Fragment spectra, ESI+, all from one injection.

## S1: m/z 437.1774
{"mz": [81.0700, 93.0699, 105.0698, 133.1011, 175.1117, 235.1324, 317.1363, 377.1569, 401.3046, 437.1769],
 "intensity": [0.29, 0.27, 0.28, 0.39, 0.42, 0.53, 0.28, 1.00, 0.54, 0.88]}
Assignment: Neutral losses: C2H4O2 to 377.1569. Fragments with one fitting formula: 105.0698 C8H9+, 93.0699 C7H9+, 81.0700 C6H9+. RT = 262 s

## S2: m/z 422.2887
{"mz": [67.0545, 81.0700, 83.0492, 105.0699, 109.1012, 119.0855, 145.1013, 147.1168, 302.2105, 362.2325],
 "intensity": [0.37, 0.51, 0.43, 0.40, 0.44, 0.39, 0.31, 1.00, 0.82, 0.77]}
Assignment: Tentative composition C24H40NO5+. RT = 262 s

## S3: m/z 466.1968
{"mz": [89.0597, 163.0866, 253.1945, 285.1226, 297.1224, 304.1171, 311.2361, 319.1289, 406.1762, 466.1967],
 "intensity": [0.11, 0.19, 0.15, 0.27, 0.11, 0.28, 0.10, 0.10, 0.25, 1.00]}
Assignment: Fragments: 406.1762 C23H24N3O4+, 304.1171 C16H18NO5+, 285.1226 C16H17N2O3+. Tentative composition C25H28N3O6+. RT = 262 s.
Structure candidates for C25H27N3O6 [M+H]+, most likely first: 0.15 Uroerythrin, C=CC1=C(C)C(=O)N=C1C=c1[nH]c(=Cc2[nH]c(O)c(C)c2CCC(=O)O)c(CCC(=O)O)c1C; 0.04 C=CC1=C(C)C(=O)NC1=Cc1[nH]c(C=C2NC(=O)C(C)=C2CCC(=O)O)c(CCC(=O)O)c1C; 0.81 none of these

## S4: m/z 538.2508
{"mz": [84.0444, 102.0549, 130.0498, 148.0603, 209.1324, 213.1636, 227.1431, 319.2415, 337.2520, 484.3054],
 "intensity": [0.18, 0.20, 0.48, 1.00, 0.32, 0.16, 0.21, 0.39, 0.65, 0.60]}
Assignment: Fragments with one fitting formula: 148.0603 C5H10NO4+, 130.0498 C5H8NO3+, 102.0549 C4H8NO2+, 84.0444 C4H6NO+. RT = 263 s

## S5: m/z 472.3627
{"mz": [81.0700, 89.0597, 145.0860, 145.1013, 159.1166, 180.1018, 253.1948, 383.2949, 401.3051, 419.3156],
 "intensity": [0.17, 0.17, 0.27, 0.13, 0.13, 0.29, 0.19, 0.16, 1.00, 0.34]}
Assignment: Fragment formulas: 419.3156 C26H43O4+, 401.3051 C26H41O3+, 180.1018 C10H14NO2+. Tentative composition C26H50NO6+. Class: Steroids and steroid derivatives. RT = 263 s

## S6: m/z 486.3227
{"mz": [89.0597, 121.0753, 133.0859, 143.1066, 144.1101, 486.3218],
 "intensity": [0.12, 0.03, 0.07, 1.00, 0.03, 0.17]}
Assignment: Candidate ion formulas, none certain: C29H44NO5+ (score 0.17, explains 85%). Fragments with one fitting formula: 143.1066 C8H15O2+, 89.0597 C4H9O2+. RT = 264 s

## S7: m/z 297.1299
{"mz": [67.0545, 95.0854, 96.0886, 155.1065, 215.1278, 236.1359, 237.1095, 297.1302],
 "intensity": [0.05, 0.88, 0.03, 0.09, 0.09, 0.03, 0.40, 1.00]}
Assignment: Assigned ions: 237.1095 C11H18NaO4+, 215.1278 C11H19O4+, 155.1065 C9H15O2+, 95.0854 C7H11+. C13H22NaO6+; most likely C13H22O6 as [M+Na]+. No structure assigned. RT = 264 s.
Structure candidates for C13H22O6 [M+Na]+, most likely first: 0.05 (3,5-diacetyloxy-2,4-dimethylpentyl) acetate, CC(=O)OCC(C)C(OC(C)=O)C(C)COC(C)=O; 0.05 2,2-bis(acetyloxymethyl)pentyl acetate, CCCC(COC(C)=O)(COC(C)=O)COC(C)=O; 0.04 4,7-diacetyloxyheptyl acetate, CC(=O)OCCCC(CCCOC(C)=O)OC(C)=O; 0.86 none of these

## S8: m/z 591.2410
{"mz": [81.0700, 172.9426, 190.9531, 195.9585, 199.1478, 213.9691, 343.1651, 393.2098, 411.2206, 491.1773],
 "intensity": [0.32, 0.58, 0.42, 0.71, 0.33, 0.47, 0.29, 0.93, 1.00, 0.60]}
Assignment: Fragments with one fitting formula: 81.0700 C6H9+. RT = 265 s

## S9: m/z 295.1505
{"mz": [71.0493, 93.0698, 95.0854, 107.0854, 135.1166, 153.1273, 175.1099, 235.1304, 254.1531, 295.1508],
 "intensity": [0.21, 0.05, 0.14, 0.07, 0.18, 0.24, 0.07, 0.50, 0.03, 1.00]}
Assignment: C14H24NaO5+; most likely C14H24O5 as [M+Na]+. No structure assigned. A better scan would help confirm this. RT = 267 s

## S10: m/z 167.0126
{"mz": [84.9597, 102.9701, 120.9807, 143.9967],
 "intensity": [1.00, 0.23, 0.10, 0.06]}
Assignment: Likely inorganic or metal-containing ion. RT = 268 s

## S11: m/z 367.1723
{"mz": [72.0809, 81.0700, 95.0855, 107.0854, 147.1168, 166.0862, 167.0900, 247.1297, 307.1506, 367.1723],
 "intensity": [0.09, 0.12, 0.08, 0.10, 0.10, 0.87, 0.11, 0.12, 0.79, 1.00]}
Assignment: Peaks explained: 307.1506 C15H24NaO5+, 247.1297 C13H20NaO3+, 81.0700 C6H9+. C17H28NaO7+; most likely C17H28O7 as [M+Na]+. No structure assigned. RT = 268 s

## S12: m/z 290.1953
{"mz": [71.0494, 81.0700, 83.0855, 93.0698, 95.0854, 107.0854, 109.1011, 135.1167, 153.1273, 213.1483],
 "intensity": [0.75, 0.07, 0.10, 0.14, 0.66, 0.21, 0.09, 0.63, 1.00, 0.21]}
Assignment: C14H28NO5+; most likely C14H24O5 as [M+NH4]+. No structure assigned. RT = 269 s

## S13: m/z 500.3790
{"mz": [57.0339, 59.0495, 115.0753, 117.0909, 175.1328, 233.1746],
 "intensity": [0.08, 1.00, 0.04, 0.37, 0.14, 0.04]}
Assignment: Fragment formulas: 175.1328 C9H19O3+, 117.0909 C6H13O2+, 59.0495 C3H7O+. Likely PPG (8), CC(O)COC(C)COC(C)COC(C)COC(C)COC(C)COC(C)COC(C)CO (C24H50O9, [M+NH4]+). Class: Organooxygen compounds. RT = 270 s.
Structure candidates for C24H50O9 [M+NH4]+, most likely first: 0.72 PPG (8), CC(O)COC(C)COC(C)COC(C)COC(C)COC(C)COC(C)COC(C)CO; 0.06 CC(O)COC(C)COC(C)COC(C)COCC(C)OCC(C)OCC(C)OCC(C)O; 0.22 none of these

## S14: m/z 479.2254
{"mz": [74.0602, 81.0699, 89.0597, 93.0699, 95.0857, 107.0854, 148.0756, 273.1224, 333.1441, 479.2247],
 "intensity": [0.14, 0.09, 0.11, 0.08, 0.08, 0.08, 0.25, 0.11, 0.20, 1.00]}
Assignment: Fragments with one fitting formula: 107.0854 C8H11+, 95.0857 C7H11+, 89.0597 C4H9O2+, 81.0699 C6H9+, 74.0602 C3H8NO+. RT = 271 s

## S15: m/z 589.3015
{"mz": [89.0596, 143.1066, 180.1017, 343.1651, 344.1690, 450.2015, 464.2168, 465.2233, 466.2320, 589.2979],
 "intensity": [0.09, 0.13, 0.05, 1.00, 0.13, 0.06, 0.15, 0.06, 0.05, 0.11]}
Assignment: Assigned ions: 464.2168 C26H30N3O5+, 343.1651 C19H23N2O4+. [M+H]+ of C33H40N4O6; best candidate, uncertain: C=CC1=C(C)C(CC2=NC(=Cc3[nH]c(CC4NC(=O)C(C)=C4CC)c(C)c3CCC(=O)O)C(CCC(=O)O)=C2C)NC1=O. Class: Tetrapyrroles and derivatives. RT = 272 s.
Structure candidates for C33H40N4O6 [M+H]+, most likely first: 0.63 C=CC1=C(C)C(CC2=NC(=Cc3[nH]c(CC4NC(=O)C(C)=C4CC)c(C)c3CCC(=O)O)C(CCC(=O)O)=C2C)NC1=O; 0.37 none of these

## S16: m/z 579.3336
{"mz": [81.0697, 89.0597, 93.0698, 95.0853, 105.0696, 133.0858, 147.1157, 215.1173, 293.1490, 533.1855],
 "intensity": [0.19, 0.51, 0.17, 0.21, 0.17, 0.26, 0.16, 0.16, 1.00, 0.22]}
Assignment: Fragments with one fitting formula: 105.0696 C8H9+, 95.0853 C7H11+, 93.0698 C7H9+, 89.0597 C4H9O2+, 81.0697 C6H9+. RT = 272 s

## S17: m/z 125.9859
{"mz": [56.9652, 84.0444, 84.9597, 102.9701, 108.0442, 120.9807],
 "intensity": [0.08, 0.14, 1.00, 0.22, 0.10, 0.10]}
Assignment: Likely calcium adduct ion: CaC3H4NO2+. RT = 273 s

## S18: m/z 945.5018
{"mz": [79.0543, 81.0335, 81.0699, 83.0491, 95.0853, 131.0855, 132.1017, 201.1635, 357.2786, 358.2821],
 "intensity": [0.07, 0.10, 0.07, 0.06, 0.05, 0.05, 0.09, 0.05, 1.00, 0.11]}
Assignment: Tentative composition C48H81O14S2+. A better scan would help confirm this. RT = 274 s.
Structure candidates for C24H40O7S [2M+H]+, most likely first: 0.07 Ursodeoxycholic acid 3-sulfate, CC(CCC(=O)O)C1CCC2C3C(O)CC4CC(OS(=O)(=O)O)CCC4(C)C3CCC12C; 0.06 CC(CCC(=O)O)C1CCC2C3CCC4CC(OS(=O)(=O)O)CCC4(C)C3CC(O)C12C; 0.03 deoxycholic acid 12-sulfate, CC(CCC(=O)O)C1CCC2C3CCC4CC(O)CCC4(C)C3CC(OS(=O)(=O)O)C12C; 0.84 none of these

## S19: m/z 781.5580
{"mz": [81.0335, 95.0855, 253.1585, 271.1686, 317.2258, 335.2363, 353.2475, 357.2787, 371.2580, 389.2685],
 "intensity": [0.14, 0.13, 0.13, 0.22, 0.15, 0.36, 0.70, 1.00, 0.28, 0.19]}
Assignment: Fragments: 371.2580 C24H35O3+, 357.2787 C24H37O2+, 353.2475 C24H33O2+, 335.2363 C24H31O+. Tentative composition C48H77O8+. Class: Steroids and steroid derivatives. RT = 274 s

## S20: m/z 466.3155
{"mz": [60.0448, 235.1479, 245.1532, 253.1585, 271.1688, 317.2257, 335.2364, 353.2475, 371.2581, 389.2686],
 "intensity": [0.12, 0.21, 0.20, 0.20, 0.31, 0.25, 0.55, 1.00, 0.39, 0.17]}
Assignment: C26H44NO6+; most likely C26H40O6 as [M+NH4]+. No structure assigned. Class: Steroids and steroid derivatives. RT = 274 s

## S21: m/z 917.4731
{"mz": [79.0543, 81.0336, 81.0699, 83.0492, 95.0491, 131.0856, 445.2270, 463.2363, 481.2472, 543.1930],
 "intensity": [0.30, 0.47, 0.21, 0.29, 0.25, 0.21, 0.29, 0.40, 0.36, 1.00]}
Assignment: Tentative composition C45H73O19+. A better scan would help confirm this. RT = 274 s

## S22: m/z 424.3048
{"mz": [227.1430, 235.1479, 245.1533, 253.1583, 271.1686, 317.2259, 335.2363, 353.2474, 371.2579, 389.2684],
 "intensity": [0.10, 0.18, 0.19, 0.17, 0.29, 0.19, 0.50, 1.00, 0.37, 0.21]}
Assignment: [M+NH4]+ of C24H38O5; best candidate, uncertain: 7-Ketodeoxycholic acid, CC(CCC(=O)O)C1CCC2C3C(=O)CC4CC(O)CCC4(C)C3CC(O)C12C. Class: Steroids and steroid derivatives. RT = 274 s.
Structure candidates for C24H38O5 [M+NH4]+, most likely first: 0.67 7-Ketodeoxycholic acid, CC(CCC(=O)O)C1CCC2C3C(=O)CC4CC(O)CCC4(C)C3CC(O)C12C; 0.33 none of these

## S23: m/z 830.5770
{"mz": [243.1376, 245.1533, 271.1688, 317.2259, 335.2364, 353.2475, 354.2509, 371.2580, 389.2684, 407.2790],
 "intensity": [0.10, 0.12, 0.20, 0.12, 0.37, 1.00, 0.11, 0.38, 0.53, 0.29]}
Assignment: [2M+NH4]+ of C24H38O5; a weak lead is CC(CCC(=O)O)C1CCC2C3C(O)C(=O)C4CC(O)CCC4(C)C3CCC12C or something close to it. Class: Steroids and steroid derivatives. Another ion of the same compound would help confirm this. RT = 275 s

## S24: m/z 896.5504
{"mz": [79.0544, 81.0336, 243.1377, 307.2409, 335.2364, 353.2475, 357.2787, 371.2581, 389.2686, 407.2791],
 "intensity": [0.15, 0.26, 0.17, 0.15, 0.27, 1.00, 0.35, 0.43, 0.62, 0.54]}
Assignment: Fragments with one fitting formula: 81.0336 C5H5O+, 79.0544 C6H7+. RT = 275 s

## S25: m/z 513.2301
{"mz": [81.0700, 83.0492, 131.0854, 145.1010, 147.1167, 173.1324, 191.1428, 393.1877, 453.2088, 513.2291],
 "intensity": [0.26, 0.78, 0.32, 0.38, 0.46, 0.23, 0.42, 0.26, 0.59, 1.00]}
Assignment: C23H38NaO11+; most likely C23H38O11 as [M+Na]+. No structure assigned. A better scan would help confirm this. RT = 276 s

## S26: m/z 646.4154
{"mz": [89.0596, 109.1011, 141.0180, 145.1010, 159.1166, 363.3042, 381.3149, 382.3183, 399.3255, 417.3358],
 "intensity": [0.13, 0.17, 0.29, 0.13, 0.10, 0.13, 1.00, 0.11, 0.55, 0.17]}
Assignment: Fragments: 417.3358 C27H45O3+, 141.0180 C6H5O4+. C33H60NO11+; most likely C33H56O11 as [M+NH4]+. No structure assigned. RT = 278 s

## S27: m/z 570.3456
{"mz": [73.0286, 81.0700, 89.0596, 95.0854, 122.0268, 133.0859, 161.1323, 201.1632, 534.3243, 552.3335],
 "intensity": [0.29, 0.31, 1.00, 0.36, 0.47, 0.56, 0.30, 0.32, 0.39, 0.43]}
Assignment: C30H52NO7S+; most likely C30H51NO7S as [M+H]+. No structure assigned. A better scan would help confirm this. RT = 278 s

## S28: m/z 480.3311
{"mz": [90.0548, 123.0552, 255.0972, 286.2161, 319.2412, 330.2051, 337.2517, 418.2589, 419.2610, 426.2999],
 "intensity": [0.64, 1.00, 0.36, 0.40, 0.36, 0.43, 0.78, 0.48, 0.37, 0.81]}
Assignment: Fragments: 426.2999 C27H40NO3+, 337.2517 C24H33O+. The ion is C27H46NO6+. Class: Steroids and steroid derivatives. RT = 279 s

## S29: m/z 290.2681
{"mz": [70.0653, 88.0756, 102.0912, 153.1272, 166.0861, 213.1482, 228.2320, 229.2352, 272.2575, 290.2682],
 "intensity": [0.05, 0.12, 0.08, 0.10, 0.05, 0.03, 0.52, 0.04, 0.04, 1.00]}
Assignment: [M+H]+ of C16H35NO3; probably 2-[decyl-[2-(2-hydroxyethoxy)ethyl]amino]ethanol, CCCCCCCCCCN(CCO)CCOCCO or a near isomer. Class: Organonitrogen compounds. RT = 279 s.
Structure candidates for C16H35NO3 [M+H]+, most likely first: 0.73 2-[decyl-[2-(2-hydroxyethoxy)ethyl]amino]ethanol, CCCCCCCCCCN(CCO)CCOCCO; 0.27 none of these

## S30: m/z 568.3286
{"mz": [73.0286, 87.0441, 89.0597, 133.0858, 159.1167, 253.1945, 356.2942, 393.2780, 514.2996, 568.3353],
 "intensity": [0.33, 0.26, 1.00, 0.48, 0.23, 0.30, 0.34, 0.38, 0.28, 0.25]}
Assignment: Tentative composition C30H50NO7S+. A better scan would help confirm this. RT = 279 s

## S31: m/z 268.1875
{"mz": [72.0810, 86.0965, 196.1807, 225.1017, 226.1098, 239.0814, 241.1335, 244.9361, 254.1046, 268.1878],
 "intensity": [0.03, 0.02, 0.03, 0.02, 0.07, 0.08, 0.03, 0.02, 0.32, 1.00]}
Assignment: The ion is C13H27NNaO3+. Another ion of the same compound would help confirm this. RT = 279 s

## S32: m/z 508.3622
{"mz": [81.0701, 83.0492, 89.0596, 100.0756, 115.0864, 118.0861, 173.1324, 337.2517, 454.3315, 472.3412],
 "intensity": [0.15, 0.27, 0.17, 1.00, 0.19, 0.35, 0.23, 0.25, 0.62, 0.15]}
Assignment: [M+H]+ of C29H49NO6; a weak lead is Val-CA, CC(C)C(NC(=O)CCC(C)C1CCC2C3C(O)CC4CC(O)CCC4(C)C3CC(O)C12C)C(=O)O or something close to it. Class: Steroids and steroid derivatives. RT = 280 s

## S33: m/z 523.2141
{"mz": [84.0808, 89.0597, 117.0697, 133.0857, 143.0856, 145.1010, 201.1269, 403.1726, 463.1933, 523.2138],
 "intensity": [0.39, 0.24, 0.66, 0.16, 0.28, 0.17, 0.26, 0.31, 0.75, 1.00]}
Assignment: Candidate ion formulas, none certain: C21H35N2O13+ (score 0.15, explains 90%). Neutral losses: C2H4O2 to 463.1933. Fragments with one fitting formula: 145.1010 C11H13+, 143.0856 C11H11+, 117.0697 C9H9+, 89.0597 C4H9O2+, 84.0808 C5H10N+. RT = 280 s

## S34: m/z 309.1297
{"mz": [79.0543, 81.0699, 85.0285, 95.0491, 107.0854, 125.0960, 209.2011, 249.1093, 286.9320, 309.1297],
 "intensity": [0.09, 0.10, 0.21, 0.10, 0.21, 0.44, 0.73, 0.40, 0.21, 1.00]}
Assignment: Neutral losses: C2H4O2 to 249.1093. Fragments with one fitting formula: 125.0960 C8H13O+, 107.0854 C8H11+, 95.0491 C6H7O+, 85.0285 C4H5O2+, 81.0699 C6H9+. RT = 280 s

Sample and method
Source: Homo sapiens
Acquired on: Q Exactive
Study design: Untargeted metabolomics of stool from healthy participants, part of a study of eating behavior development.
Material: stool
Extract: ethanol-water (9:1)
Clinical group: healthy
Method: C18 RP-UHPLC, Q Exactive, positive mode
Dataset: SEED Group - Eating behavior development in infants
Tags: Metabolomics
Repository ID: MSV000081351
